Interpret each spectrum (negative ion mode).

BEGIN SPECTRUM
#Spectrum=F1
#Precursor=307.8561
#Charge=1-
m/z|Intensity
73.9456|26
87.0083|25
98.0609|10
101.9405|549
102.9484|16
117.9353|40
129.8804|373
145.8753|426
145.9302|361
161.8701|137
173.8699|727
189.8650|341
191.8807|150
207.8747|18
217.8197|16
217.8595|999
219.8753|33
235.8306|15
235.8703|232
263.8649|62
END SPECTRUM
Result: Likely inorganic or metal-containing ion. Estimated probability 0.80. Eluted at 0.5 min. Energy setting: 35.

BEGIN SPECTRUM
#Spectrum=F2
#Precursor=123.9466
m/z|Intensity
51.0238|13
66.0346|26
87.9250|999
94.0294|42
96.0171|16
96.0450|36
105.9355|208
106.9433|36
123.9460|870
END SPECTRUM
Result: Likely inorganic or metal-containing ion. Estimated probability 0.80. Eluted at 0.5 min. Energy setting: 35.

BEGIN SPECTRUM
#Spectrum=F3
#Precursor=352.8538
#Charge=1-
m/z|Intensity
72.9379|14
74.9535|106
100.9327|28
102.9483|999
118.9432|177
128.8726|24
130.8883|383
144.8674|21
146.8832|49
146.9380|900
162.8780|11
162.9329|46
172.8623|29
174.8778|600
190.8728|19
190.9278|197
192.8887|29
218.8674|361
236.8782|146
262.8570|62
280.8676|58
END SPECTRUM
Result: Likely inorganic or metal-containing ion. Estimated probability 0.80. Eluted at 0.5 min. Energy setting: 35.

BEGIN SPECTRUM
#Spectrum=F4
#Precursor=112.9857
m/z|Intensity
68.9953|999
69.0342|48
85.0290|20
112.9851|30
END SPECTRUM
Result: [M-H]- of C2HF3O2; a weak lead is Trifluoroacetic acid, O=C(O)C(F)(F)F or something close to it. Estimated probability 0.52. The spectrum may be mixed. Eluted at 0.5 min. Energy setting: 35.
Annotated peaks: 68.9953: CF3- | 112.9851: C2F3O2- (precursor)
Structure candidates for C2HF3O2 [M-H]-, most likely first: Trifluoroacetic acid, O=C(O)C(F)(F)F 0.49 | not listed 0.51

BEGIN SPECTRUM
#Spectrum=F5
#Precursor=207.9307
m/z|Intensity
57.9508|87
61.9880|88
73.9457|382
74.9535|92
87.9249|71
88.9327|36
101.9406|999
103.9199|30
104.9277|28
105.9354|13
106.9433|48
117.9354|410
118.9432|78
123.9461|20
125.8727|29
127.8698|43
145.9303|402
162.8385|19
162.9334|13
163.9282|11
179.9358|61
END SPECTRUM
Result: Likely inorganic or metal-containing ion. Estimated probability 0.80. Eluted at 0.5 min. Energy setting: 35.

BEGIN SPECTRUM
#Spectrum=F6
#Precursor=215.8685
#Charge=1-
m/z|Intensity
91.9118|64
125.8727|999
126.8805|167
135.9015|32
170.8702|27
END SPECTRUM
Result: Likely inorganic or metal-containing ion. Estimated probability 0.80. Eluted at 0.5 min. Energy setting: 35.

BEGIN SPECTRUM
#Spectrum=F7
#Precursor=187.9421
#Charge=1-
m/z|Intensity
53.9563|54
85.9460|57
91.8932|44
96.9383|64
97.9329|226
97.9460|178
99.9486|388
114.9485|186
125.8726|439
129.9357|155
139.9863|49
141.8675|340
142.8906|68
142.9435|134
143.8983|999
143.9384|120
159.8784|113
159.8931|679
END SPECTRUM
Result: Likely inorganic or metal-containing ion. Estimated probability 0.80. Eluted at 0.5 min. Energy setting: 35.

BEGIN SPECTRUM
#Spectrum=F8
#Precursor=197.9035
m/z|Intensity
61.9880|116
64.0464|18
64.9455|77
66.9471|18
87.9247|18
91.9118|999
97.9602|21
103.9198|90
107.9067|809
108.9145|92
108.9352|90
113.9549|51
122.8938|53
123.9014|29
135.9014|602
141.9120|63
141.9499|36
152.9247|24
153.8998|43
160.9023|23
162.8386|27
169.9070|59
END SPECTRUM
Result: Likely inorganic or metal-containing ion. Estimated probability 0.80. Eluted at 0.5 min. Energy setting: 35.

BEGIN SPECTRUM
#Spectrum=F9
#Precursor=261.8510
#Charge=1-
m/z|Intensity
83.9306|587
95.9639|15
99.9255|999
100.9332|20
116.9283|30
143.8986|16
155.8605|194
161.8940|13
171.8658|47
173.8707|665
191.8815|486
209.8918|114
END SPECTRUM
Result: Likely inorganic or metal-containing ion. Estimated probability 0.80. Eluted at 0.6 min. Energy setting: 35.

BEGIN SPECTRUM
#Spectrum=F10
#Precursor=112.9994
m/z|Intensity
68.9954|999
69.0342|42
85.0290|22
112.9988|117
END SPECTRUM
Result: Composition C3HN2O3-; not identified further. Much of the strong signal is not assigned to this ion. The spectrum may be mixed. Eluted at 0.6 min. Energy setting: 35.

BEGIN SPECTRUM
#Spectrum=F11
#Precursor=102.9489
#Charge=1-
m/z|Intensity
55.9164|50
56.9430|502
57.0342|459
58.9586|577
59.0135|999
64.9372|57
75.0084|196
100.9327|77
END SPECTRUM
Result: Mass differences fit CO2 to 58.9586, CH2O2 to 56.9430. Formula: undetermined. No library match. Eluted at 0.6 min. Energy setting: 35.

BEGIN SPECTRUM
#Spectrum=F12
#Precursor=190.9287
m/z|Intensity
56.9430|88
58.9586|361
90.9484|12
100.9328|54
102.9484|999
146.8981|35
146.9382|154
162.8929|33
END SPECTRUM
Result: Likely inorganic or metal-containing ion. Estimated probability 0.80. Eluted at 0.6 min. Energy setting: 35.

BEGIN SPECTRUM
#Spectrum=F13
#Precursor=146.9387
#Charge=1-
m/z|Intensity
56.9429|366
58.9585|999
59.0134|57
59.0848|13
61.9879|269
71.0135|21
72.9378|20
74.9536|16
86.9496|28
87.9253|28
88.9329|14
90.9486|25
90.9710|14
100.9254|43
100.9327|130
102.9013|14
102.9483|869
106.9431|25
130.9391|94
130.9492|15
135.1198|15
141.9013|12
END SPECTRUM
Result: Likely inorganic or metal-containing ion. Estimated probability 0.80. Eluted at 0.6 min. Energy setting: 35.

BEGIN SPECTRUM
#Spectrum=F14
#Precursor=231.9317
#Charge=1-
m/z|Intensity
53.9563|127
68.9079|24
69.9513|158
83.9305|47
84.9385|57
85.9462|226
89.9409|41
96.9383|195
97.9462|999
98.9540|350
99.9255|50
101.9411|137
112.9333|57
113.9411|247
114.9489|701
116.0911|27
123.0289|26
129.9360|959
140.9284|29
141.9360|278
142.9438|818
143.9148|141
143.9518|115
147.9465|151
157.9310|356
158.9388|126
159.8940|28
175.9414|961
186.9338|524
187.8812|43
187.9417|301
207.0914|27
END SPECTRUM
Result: Likely inorganic or metal-containing ion. Estimated probability 0.80. Eluted at 0.6 min. Energy setting: 35.

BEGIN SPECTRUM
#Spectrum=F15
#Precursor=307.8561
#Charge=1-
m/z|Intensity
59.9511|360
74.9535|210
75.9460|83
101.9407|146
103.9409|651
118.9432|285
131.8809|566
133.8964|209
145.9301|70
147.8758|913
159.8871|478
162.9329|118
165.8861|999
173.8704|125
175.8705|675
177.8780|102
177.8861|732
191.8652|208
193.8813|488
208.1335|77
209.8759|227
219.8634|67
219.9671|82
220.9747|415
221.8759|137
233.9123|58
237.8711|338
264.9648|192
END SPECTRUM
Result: Likely inorganic or metal-containing ion. Estimated probability 0.80. Eluted at 0.6 min. Energy setting: 35.

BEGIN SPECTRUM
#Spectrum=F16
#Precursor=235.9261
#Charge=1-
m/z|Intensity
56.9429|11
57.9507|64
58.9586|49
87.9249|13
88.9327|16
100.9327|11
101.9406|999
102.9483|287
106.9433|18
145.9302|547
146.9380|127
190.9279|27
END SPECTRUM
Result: Likely inorganic or metal-containing ion. Estimated probability 0.80. Eluted at 0.6 min. Energy setting: 35.

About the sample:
Source: Homo sapiens
Acquired on: Thermo Orbitrap Fusion Lumos Tribrid
Study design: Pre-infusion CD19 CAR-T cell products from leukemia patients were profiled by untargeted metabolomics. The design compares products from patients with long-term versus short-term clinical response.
Sample metadata: method: reversed-phase negative mode; material: pre-infusion CD19 CAR-T cells; clinical group: leukemia; outcome: Short term responders; sample source: CAR-T cells
Project: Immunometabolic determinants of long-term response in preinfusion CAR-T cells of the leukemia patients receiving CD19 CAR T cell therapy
